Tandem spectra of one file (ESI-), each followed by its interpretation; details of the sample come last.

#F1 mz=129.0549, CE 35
Big peaks (>33%) at m/z 58.993, 68.995, 85.029 [C4H5O2- (C2H4O lost)], 85.065 [C5H9O- (CO2 lost)], 111.044 [C6H7O2- (H2O lost)], 129.055 [precursor].
Mid-size peaks (8-33%) at m/z 57.033 [C3H5O- (C3H4O2 lost)], 59.013 [C2H3O2- (C4H6O lost)], 63.922, 83.049 [C5H7O- (CH2O2 lost)], 91.078, 103.938.
Best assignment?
Tentative composition C6H9O3-. Confidence 0.77. The spectrum may be mixed. Retention time: 10.8 min.

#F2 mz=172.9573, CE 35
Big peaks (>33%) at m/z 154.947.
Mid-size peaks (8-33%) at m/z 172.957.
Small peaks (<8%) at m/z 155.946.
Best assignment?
Formula candidates: C5H2ClN2OS- (64% of fragment height); C7H3Cl2O- (56% of fragment height). Neutral losses: H2O to 154.947. Retention time: 10.8 min.

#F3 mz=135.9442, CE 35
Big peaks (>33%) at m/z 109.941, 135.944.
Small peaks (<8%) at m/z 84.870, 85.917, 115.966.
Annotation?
Likely inorganic or metal-containing ion. Confidence 0.65. Retention time: 10.9 min.

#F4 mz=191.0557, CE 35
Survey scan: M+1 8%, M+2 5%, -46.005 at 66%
Big peaks (>33%) at m/z 155.034 [C7H7O4- (2 H2O lost)], 173.045 [C7H9O5- (H2O lost)].
Mid-size peaks (8-33%) at m/z 85.028 [C4H5O2-], 87.008 [C3H3O3-], 111.008 [C5H3O3- (C2H8O3 lost)], 111.044 [C6H7O2- (CH4O4 lost)], 129.055 [C6H9O3- (CH2O3 lost)].
Small peaks (<8%) at m/z 53.977, 104.932.
Annotation?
Tentative composition C7H11O6-. Confidence 0.72. Retention time: 10.8 min.

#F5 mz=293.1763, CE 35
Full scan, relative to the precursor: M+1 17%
Big peaks (>33%) at m/z 220.146, 221.155 [C14H21O2- (C3H4O2 lost)], 236.105.
Mid-size peaks (8-33%) at m/z 71.013 [C3H3O2-], 91.077 [C4H11O2-], 94.969, 97.865, 117.045, 171.071.
Which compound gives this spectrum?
Tentatively CC(C)(C)C1=CC(O)(CCC(=O)O)C=C(C(C)(C)C)C1=O or a related isomer (C17H26O4, [M-H]-). Confidence 0.50. Retention time: 10.8 min.
Possible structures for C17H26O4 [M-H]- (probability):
- CC(C)(C)C1=CC(O)(CCC(=O)O)C=C(C(C)(C)C)C1=O 0.33
- 2-(3,5-ditert-butyl-4-hydroxyphenoxy)propanoic acid, CC(Oc1cc(C(C)(C)C)c(O)c(C(C)(C)C)c1)C(=O)O 0.10
- none of these 0.57

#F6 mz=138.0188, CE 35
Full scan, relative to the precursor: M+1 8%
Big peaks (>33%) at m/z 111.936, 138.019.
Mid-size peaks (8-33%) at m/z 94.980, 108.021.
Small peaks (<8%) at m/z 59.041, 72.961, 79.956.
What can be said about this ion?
Likely inorganic or metal-containing ion. Confidence 0.80. Retention time: 11.1 min.

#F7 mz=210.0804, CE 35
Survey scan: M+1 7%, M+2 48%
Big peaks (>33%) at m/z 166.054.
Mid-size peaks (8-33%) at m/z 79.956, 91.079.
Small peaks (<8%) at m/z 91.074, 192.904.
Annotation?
Formula candidates: C7H16NO4S- (62% of fragment height). Retention time: 10.9 min.

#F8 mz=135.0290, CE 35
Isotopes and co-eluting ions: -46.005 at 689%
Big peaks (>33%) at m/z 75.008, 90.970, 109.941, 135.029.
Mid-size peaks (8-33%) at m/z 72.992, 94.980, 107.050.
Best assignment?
Neutral losses: C2H4O2 to 75.008. Low-mass fragments fit 75.008 C2H3O3-, 72.992 C2HO3-. Retention time: 11.1 min.

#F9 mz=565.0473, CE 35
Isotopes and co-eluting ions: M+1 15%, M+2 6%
Big peaks (>33%) at m/z 78.958 [O3P-], 96.969 [H2O4P-], 211.001.
Mid-size peaks (8-33%) at m/z 195.241, 241.013, 405.087, 465.802, 487.726.
Best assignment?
Tentatively Uridine diphosphate glucose, O=c1nc(O)ccn1C1OC(COP(=O)(O)OP(=O)(O)OC2OC(CO)C(O)C(O)C2O)C(O)C1O or a related isomer (C15H24N2O17P2, [M-H]-). Class: Pyrimidine nucleotides. Confidence 0.53. Retention time: 10.5 min.
Possible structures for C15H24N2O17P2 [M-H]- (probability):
- Uridine diphosphate glucose, O=c1nc(O)ccn1C1OC(COP(=O)(O)OP(=O)(O)OC2OC(CO)C(O)C(O)C2O)C(O)C1O 0.53
- O=c1ccn(C2OC(COP(=O)(O)OP(=O)(O)OC3OC(C(O)CO)C(O)C3O)C(O)C2O)c(=O)[nH]1 0.07
- O=c1ccn(C2OC(COP(=O)(OC3OC(CO)C(O)C(O)C3O)OP(=O)(O)O)C(O)C2O)c(=O)[nH]1 0.03
- none of these 0.37

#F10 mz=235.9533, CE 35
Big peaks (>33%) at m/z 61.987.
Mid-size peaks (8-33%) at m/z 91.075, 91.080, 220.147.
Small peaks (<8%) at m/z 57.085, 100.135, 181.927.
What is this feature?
Formula candidates: C7H4Cl2NO4- (38% of fragment height). Retention time: 10.5 min.

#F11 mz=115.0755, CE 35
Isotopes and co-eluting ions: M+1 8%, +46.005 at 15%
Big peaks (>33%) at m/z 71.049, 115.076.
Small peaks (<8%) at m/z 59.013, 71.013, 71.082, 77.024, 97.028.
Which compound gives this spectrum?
Formula candidates: C6H11O2- (63% of fragment height). The first would be C6H12O2 as [M-H]-. Assuming C6H11O2-: main product ions: 71.049 C4H7O-, 71.013 C3H3O2-, 59.013 C2H3O2-. Neutral losses: C4H8 to 59.013. Retention time: 10.6 min.

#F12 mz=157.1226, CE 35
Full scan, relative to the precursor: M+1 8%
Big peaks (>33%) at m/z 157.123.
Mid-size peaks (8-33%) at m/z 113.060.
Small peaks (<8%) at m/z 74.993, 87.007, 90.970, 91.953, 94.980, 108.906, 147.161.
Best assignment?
Tentative composition C9H17O2-. A better scan would help confirm this. Retention time: 10.8 min.

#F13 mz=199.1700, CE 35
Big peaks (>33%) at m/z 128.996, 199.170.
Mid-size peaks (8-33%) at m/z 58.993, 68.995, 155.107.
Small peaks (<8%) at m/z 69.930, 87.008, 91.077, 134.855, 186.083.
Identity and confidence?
Low-mass fragments fit 91.077 C4H11O2-. The spectrum may be mixed. Retention time: 10.6 min.

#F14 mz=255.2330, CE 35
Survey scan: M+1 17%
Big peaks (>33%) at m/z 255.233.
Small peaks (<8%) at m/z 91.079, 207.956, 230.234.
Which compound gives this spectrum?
Tentative composition C16H31O2-. Retention time: 11.1 min.

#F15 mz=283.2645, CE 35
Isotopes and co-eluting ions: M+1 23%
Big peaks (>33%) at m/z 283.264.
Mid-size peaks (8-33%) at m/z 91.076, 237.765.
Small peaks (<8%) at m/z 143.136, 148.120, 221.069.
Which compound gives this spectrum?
Tentative composition C18H35O2-. Retention time: 10.9 min.

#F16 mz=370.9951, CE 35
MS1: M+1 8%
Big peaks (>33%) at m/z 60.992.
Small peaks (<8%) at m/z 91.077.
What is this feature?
Formula candidates: C10H13O11P2- (75% of fragment height). Retention time: 10.5 min.

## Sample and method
Species: Mus musculus
Mass spectrometer: Thermo Q Exactive Orbitrap
Treatment: IL-2 and IL-15 stimulation
Material: primary NK cells from spleen
Study: Primary human and mouse NK cell metabolomics
